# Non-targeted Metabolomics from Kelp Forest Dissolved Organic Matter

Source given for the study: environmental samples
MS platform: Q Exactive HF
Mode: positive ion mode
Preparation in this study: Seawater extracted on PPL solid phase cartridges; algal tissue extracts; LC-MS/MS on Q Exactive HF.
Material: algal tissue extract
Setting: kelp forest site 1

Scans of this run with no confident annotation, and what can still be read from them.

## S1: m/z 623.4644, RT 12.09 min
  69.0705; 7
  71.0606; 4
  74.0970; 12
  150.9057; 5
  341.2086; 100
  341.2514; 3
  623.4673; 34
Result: Fragments with one fitting formula: 74.0970 C4H12N+, 69.0705 C5H9+.

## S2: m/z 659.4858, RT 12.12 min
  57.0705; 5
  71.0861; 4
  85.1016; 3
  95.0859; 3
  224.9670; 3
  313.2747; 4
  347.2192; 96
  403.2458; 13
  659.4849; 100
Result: Fragments with one fitting formula: 57.0705 C4H9+.

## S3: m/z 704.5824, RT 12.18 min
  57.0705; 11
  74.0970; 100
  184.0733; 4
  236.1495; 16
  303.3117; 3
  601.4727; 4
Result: Formula candidates: C43H78NO6+ (score 0.79, explains 64%). Under C43H78NO6+: main product ions: 236.1495 C10H22NO5+, 57.0705 C4H9+.

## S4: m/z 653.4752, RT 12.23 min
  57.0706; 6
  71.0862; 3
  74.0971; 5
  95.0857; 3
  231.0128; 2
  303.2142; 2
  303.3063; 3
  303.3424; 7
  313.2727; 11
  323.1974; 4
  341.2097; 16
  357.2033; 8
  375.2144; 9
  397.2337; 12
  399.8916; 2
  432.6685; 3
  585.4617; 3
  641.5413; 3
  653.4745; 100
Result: Fragments with one fitting formula: 95.0857 C7H11+, 74.0971 C4H12N+, 71.0862 C5H11+.

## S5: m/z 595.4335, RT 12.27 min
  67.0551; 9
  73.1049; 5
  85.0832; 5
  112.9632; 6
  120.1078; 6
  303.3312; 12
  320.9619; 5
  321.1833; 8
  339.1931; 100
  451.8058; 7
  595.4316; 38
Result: Formula candidates: C31H64O8P+ (score 0.31, explains 38%).

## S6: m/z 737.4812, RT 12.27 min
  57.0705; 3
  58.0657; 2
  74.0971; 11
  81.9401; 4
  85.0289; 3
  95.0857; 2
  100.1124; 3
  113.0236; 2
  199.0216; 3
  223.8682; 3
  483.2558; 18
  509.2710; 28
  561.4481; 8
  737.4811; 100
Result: Fragments with one fitting formula: 113.0236 C5H5O3+, 100.1124 C6H14N+, 95.0857 C7H11+, 85.0289 C4H5O2+, 74.0971 C4H12N+, 58.0657 C3H8N+.

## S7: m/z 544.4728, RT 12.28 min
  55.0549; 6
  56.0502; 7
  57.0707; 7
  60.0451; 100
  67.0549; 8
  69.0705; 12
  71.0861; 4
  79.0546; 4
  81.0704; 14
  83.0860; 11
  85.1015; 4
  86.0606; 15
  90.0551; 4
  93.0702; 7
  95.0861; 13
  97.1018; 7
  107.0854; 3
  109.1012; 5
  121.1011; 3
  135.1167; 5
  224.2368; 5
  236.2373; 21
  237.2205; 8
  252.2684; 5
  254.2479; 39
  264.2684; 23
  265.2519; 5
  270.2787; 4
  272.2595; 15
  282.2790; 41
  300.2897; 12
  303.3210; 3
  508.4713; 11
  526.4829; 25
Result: Fragments with one fitting formula: 109.1012 C8H13+, 97.1018 C7H13+, 95.0861 C7H11+, 93.0702 C7H9+, 86.0606 C4H8NO+, 83.0860 C6H11+, 81.0704 C6H9+, 69.0705 C5H9+, 67.0549 C5H7+.

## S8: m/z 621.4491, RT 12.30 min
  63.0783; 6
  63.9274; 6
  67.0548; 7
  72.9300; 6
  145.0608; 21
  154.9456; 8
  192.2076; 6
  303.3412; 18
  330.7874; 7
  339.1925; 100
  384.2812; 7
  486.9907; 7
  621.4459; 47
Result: Fragments with one fitting formula: 145.0608 C5H9N2O3+, 67.0548 C5H7+.

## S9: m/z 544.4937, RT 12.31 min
  55.0548; 4 [C4H7+]
  56.0502; 7 [C3H6N+]
  57.0705; 4 [C4H9+]
  60.0451; 100 [C2H6NO+]
  67.0547; 5 [C5H7+]
  69.0705; 10 [C5H9+]
  71.0860; 4 [C5H11+]
  79.0548; 3
  81.0704; 7 [C6H9+]
  83.0861; 8 [C6H11+]
  86.0606; 11 [C4H8NO+]
  90.0552; 5 [C3H8NO2+]
  93.0700; 5 [C7H9+]
  95.0859; 8 [C7H11+]
  97.1012; 5 [C7H13+]
  109.1011; 3
  121.1011; 5 [C9H13+]
  217.0094; 9
  224.2375; 5 [C15H30N+]
  236.2371; 23 [C16H30N+]
  237.2201; 6
  244.2273; 3
  252.2678; 4
  254.2479; 40 [C16H32NO+]
  264.2685; 23 [C18H34N+]
  265.2512; 7
  270.2783; 4
  272.2584; 17 [C16H34NO2+]
  282.2789; 40
  300.2896; 16
  508.4715; 11
  526.4829; 27
Result: A weak lead: Cer 32:0;O4, C32H65NO5, [M+H]+.

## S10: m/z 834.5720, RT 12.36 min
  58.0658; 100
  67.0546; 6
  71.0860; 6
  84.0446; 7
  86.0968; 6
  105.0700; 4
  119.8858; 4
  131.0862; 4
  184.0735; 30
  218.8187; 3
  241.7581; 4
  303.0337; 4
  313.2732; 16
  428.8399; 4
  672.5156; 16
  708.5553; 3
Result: Fragments with one fitting formula: 86.0968 C5H12N+, 84.0446 C4H6NO+, 71.0860 C5H11+, 67.0546 C5H7+.

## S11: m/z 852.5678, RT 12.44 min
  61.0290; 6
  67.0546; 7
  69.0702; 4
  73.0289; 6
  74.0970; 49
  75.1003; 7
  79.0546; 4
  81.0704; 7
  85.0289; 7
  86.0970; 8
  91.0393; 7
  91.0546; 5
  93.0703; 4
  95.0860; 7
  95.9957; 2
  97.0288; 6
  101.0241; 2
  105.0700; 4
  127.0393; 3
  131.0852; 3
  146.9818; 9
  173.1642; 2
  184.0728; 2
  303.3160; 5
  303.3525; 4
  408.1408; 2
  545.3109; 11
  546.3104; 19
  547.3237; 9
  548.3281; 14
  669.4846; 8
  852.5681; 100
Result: Fragments with one fitting formula: 127.0393 C6H7O3+, 105.0700 C8H9+, 101.0241 C4H5O3+, 97.0288 C5H5O2+, 95.0860 C7H11+, 93.0703 C7H9+, 91.0546 C7H7+, 91.0393 C3H7O3+, 86.0970 C5H12N+, 85.0289 C4H5O2+, 81.0704 C6H9+, 79.0546 C6H7+, 74.0970 C4H12N+, 73.0289 C3H5O2+, 69.0702 C5H9+, 67.0546 C5H7+, 61.0290 C2H5O2+.

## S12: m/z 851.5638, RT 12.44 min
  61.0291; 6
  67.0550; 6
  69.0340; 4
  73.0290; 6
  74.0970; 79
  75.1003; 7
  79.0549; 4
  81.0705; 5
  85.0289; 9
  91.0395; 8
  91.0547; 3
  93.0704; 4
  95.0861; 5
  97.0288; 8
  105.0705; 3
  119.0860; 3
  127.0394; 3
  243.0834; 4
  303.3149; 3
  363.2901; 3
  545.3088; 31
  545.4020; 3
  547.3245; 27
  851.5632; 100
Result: Fragments with one fitting formula: 97.0288 C5H5O2+, 95.0861 C7H11+, 91.0395 C3H7O3+, 85.0289 C4H5O2+, 81.0705 C6H9+, 74.0970 C4H12N+, 73.0290 C3H5O2+, 69.0340 C4H5O+.

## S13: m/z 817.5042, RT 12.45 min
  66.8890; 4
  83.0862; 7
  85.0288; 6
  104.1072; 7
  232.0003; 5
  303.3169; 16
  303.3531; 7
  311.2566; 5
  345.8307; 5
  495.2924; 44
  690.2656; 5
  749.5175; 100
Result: Fragments with one fitting formula: 104.1072 C5H14NO+, 85.0288 C4H5O2+, 83.0862 C6H11+.

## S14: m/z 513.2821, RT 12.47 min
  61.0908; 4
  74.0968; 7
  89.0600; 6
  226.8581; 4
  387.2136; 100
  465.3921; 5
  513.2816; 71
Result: Fragments with one fitting formula: 89.0600 C4H9O2+, 74.0968 C4H12N+.

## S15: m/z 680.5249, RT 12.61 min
  55.0551; 3
  57.0705; 7 [C4H9+]
  58.0658; 14
  59.0737; 6
  60.0814; 6
  67.0548; 11 [C5H7+]
  69.0705; 6 [C5H9+]
  71.0862; 4 [C5H11+]
  74.0971; 24
  79.0549; 15 [C6H7+]
  81.0704; 11 [C6H9+]
  85.0288; 4
  91.0545; 8 [C7H7+]
  93.0704; 12 [C7H9+]
  95.0858; 11 [C7H11+]
  105.0700; 7 [C8H9+]
  107.0855; 4 [C8H11+]
  117.0695; 7 [C9H9+]
  119.0856; 9 [C9H11+]
  121.1012; 5 [C9H13+]
  129.0702; 4
  131.0855; 7 [C10H11+]
  133.1012; 7 [C10H13+]
  144.1019; 19
  201.1642; 5 [C15H21+]
  236.1495; 100 [C10H22NO5+]
  237.8123; 3
  328.0410; 3
  359.2548; 4
  428.3355; 12
  446.3468; 35
  452.3340; 11
  470.3477; 21
Result: Best ion formula, uncertain: C43H70NO5+.

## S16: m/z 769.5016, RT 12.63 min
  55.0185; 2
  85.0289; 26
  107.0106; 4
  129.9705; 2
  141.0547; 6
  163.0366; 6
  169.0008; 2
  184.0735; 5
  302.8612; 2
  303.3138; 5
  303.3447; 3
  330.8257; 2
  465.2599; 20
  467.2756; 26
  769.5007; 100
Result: Fragments with one fitting formula: 141.0547 C7H9O3+, 85.0289 C4H5O2+.
